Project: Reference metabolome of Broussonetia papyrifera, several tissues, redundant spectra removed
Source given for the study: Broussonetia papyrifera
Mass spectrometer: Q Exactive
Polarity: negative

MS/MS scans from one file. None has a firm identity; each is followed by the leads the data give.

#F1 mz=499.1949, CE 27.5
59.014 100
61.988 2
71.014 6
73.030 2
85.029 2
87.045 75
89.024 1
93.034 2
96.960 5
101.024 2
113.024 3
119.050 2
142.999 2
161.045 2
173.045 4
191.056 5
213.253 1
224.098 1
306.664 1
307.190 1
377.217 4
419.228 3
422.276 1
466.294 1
Fragments with one fitting formula: 87.045 C4H7O2-, 71.014 C3H3O2-, 59.014 C2H3O2-. No formula scored well. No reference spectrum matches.

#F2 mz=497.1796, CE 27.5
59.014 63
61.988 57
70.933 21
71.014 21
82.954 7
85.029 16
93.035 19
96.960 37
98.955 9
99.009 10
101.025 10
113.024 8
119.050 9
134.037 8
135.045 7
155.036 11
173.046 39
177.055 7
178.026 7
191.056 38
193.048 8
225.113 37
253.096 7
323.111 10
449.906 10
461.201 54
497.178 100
Fragments with one fitting formula: 155.036 C7H7O4-, 101.025 C4H5O3-, 99.009 C4H3O3-, 93.035 C6H5O-, 85.029 C4H5O2-, 71.014 C3H3O2-, 59.014 C2H3O2-. No formula scored well. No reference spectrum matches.

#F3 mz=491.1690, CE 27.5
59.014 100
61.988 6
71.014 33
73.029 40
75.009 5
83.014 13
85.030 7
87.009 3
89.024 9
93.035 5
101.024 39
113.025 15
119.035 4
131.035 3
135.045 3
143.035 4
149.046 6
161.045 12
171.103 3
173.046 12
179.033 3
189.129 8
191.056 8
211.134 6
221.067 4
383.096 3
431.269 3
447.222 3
Best ion formula, uncertain: C22H32ClO10-. Confidence 0.51.
Annotated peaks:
59.014 C2H3O2-
71.014 C3H3O2-
73.029 C3H5O2-
75.009 C2H3O3-
83.014 C4H3O2-
85.030 C4H5O2-
89.024 C3H5O3-
93.035 C6H5O-
101.024 C4H5O3-
113.025 C5H5O3-
119.035 C4H7O4-
149.046 C5H9O5-
161.045 C6H9O5-
173.046 C7H9O5-
189.129 C13H17O-
191.056 C7H11O6-
211.134 C12H19O3-

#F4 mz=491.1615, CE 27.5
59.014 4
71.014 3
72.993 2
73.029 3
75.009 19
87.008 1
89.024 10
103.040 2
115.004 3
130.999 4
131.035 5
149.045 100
Fragments with one fitting formula: 89.024 C3H5O3-, 75.009 C2H3O3-. No formula scored well. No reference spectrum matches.

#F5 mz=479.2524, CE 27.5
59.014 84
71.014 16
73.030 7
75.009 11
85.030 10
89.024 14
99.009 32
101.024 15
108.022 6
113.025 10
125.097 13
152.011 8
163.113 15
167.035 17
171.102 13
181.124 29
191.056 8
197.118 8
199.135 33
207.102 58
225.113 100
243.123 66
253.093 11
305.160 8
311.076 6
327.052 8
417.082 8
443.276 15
Mass differences fit HCl to 443.276. Fragments with one fitting formula: 163.113 C11H15O-, 125.097 C8H13O-, 113.025 C5H5O3-, 101.024 C4H5O3-, 99.009 C4H3O3-, 89.024 C3H5O3-, 85.030 C4H5O2-, 75.009 C2H3O3-, 73.030 C3H5O2-, 71.014 C3H3O2-, 59.014 C2H3O2-. No formula scored well. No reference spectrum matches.

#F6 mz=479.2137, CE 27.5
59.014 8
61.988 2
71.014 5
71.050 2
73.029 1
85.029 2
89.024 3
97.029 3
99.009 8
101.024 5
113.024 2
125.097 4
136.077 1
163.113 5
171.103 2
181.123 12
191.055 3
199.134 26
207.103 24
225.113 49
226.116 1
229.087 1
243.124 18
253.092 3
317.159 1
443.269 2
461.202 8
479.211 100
Fragments with one fitting formula: 163.113 C11H15O-, 125.097 C8H13O-, 101.024 C4H5O3-, 99.009 C4H3O3-, 89.024 C3H5O3-, 71.014 C3H3O2-, 59.014 C2H3O2-. No formula scored well. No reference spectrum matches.

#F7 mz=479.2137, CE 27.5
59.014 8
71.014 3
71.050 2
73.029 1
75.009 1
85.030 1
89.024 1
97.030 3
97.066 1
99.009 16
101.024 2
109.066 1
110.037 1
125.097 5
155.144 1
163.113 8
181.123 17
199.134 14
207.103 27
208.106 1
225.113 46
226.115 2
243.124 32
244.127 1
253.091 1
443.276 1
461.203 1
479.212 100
Fragments with one fitting formula: 163.113 C11H15O-, 125.097 C8H13O-, 99.009 C4H3O3-, 97.030 C5H5O2-, 71.014 C3H3O2-, 59.014 C2H3O2-. No formula scored well. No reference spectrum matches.

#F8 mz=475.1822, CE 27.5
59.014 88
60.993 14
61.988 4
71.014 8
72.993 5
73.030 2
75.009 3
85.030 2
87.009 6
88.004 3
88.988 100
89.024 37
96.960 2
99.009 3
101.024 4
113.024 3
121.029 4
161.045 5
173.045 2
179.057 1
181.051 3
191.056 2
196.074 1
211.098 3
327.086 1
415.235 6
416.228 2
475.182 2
Fragments with one fitting formula: 89.024 C3H5O3-, 87.009 C3H3O3-, 72.993 C2HO3-, 71.014 C3H3O2-, 59.014 C2H3O2-. No formula scored well. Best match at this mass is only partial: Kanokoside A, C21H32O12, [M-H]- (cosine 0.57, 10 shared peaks).
